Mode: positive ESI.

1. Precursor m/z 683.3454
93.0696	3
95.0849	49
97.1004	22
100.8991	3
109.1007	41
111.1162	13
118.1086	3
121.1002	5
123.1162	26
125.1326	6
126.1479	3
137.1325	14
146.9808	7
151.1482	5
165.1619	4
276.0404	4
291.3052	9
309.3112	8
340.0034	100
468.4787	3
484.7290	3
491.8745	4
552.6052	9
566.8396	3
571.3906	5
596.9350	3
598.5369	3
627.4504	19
Small ions: 137.1325 C10H17+, 125.1326 C9H17+, 123.1162 C9H15+, 111.1162 C8H15+, 109.1007 C8H13+, 97.1004 C7H13+, 95.0849 C7H11+. Retention time: 3502 s.

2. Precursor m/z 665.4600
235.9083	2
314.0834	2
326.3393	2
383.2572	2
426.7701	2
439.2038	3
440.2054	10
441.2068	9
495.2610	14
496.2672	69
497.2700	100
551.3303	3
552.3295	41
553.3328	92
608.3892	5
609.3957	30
Not annotated. Retention time: 3608 s.

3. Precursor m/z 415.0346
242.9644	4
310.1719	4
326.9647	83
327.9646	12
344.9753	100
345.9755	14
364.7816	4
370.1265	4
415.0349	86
Likely inorganic or metal-containing ion. Estimated probability 0.80. Retention time: 3397 s.

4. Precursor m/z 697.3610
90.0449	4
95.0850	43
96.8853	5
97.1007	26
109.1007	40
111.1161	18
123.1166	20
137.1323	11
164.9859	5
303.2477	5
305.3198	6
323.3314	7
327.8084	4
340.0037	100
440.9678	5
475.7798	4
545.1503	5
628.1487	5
Small ions: 137.1323 C10H17+, 123.1166 C9H15+, 111.1161 C8H15+, 109.1007 C8H13+, 97.1007 C7H13+, 95.0850 C7H11+. Retention time: 3580 s.

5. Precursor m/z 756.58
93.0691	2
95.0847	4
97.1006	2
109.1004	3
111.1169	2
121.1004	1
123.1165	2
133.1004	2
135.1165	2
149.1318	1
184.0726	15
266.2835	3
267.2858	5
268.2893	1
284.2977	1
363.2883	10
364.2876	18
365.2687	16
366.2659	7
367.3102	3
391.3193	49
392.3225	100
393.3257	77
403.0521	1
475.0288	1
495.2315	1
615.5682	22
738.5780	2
No annotation. Retention time: 3584 s.

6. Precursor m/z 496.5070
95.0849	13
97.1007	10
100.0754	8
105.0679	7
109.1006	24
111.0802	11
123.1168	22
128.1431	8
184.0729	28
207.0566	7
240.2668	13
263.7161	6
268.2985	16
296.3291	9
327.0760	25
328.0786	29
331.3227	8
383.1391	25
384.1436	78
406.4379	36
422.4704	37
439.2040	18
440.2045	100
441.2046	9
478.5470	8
Small ions: 128.1431 C8H18N+, 123.1168 C9H15+, 111.0802 C7H11O+, 109.1006 C8H13+, 100.0754 C5H10NO+, 97.1007 C7H13+, 95.0849 C7H11+. Retention time: 3541 s.

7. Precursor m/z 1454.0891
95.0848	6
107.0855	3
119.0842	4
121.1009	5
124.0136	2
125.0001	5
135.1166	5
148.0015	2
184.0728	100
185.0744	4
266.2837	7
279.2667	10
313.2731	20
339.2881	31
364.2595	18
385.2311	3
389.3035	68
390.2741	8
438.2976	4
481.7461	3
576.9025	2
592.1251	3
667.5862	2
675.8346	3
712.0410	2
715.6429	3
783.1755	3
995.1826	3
Small ions: 121.1009 C9H13+, 95.0848 C7H11+. Retention time: 3493 s.

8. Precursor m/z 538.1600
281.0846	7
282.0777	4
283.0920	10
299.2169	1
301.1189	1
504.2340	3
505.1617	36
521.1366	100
Not annotated. Retention time: 3390 s.

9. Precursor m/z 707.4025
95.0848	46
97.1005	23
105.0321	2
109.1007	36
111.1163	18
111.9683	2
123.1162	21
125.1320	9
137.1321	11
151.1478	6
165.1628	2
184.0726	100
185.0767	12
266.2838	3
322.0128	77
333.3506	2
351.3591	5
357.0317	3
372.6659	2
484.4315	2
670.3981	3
Small ions: 151.1478 C11H19+, 137.1321 C10H17+, 125.1320 C9H17+, 123.1162 C9H15+, 111.1163 C8H15+, 109.1007 C8H13+, 97.1005 C7H13+, 95.0848 C7H11+. Retention time: 3519 s.

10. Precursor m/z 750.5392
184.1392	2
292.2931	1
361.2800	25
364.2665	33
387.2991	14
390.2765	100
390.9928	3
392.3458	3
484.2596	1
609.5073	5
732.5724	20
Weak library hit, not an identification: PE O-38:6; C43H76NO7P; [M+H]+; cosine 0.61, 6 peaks. Retention time: 3402 s.

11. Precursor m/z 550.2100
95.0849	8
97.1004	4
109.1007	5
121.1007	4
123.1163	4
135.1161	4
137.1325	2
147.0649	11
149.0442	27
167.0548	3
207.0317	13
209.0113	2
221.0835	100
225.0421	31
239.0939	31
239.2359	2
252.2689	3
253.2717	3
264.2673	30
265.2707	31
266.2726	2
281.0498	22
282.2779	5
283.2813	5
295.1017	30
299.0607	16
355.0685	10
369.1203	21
Small ions: 109.1007 C8H13+, 95.0849 C7H11+. Retention time: 3572 s.

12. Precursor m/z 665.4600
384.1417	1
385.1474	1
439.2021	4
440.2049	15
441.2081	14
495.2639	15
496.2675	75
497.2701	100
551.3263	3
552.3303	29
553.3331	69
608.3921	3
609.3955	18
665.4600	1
Ion formula probably C42H64O4P+. What was isolated is the M+2 isotope of that ion. Retention time: 3549 s.

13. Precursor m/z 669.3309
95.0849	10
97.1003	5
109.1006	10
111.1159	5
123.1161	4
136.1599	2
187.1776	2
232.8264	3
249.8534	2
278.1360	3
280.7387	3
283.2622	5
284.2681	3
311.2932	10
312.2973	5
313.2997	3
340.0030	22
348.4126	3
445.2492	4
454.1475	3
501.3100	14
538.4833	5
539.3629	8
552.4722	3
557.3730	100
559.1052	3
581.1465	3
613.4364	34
Small ions: 109.1006 C8H13+, 97.1003 C7H13+, 95.0849 C7H11+. Retention time: 3533 s.

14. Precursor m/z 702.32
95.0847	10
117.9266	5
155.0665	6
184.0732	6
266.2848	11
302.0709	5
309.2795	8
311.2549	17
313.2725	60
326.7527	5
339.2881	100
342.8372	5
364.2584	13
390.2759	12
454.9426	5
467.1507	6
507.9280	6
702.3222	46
Small ions: 95.0847 C7H11+. Retention time: 3590 s.

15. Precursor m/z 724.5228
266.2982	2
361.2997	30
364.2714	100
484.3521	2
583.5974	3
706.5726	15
Unknown. Retention time: 3385 s.

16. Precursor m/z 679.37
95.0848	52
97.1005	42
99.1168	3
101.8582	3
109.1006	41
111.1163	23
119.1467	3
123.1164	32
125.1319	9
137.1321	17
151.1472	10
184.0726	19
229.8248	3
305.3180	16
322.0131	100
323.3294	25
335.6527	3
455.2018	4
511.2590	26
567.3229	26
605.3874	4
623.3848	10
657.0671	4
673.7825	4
Small ions: 151.1472 C11H19+, 137.1321 C10H17+, 125.1319 C9H17+, 123.1164 C9H15+, 111.1163 C8H15+, 109.1006 C8H13+, 97.1005 C7H13+, 95.0848 C7H11+. Retention time: 3425 s.

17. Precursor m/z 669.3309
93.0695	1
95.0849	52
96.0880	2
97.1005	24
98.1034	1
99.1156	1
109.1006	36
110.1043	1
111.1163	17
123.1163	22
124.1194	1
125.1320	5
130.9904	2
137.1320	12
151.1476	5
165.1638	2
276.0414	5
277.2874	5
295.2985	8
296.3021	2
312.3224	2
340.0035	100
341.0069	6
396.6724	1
Small ions: 137.1320 C10H17+, 125.1320 C9H17+, 123.1163 C9H15+, 111.1163 C8H15+, 109.1006 C8H13+, 97.1005 C7H13+, 95.0849 C7H11+. Retention time: 3403 s.

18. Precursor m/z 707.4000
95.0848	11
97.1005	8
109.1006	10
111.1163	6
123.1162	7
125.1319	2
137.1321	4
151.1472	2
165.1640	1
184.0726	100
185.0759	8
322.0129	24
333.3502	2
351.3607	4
Small ions: 123.1162 C9H15+, 111.1163 C8H15+, 109.1006 C8H13+, 97.1005 C7H13+, 95.0848 C7H11+. Retention time: 3608 s.

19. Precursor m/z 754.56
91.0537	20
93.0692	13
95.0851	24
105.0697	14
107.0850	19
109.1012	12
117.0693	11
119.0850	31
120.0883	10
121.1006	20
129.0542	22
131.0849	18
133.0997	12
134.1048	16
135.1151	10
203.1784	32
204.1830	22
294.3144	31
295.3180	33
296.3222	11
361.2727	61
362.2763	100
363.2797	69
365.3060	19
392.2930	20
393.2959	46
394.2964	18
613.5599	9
Small ions: 131.0849 C10H11+, 129.0542 C6H9O3+, 121.1006 C9H13+, 119.0850 C9H11+, 117.0693 C9H9+, 109.1012 C8H13+, 107.0850 C8H11+, 105.0697 C8H9+, 95.0851 C7H11+, 93.0692 C7H9+, 91.0537 C7H7+. Commonly read as 91.0537 (benzyl or tropylium), though other structures fit. Retention time: 3527 s.

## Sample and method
Sample origin: Homo sapiens
Instrument: LTQ Orbitrap Velos
Preparation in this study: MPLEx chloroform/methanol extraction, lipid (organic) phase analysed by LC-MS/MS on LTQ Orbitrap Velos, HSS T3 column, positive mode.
Sample: time: 0 h; extract: MPLEx chloroform phase (lipids); treatment: icMERS-CoV infection; material: primary human microvascular endothelial cells; method: lipidomics, positive mode, HSS T3 column, LTQ Orbitrap Velos
Data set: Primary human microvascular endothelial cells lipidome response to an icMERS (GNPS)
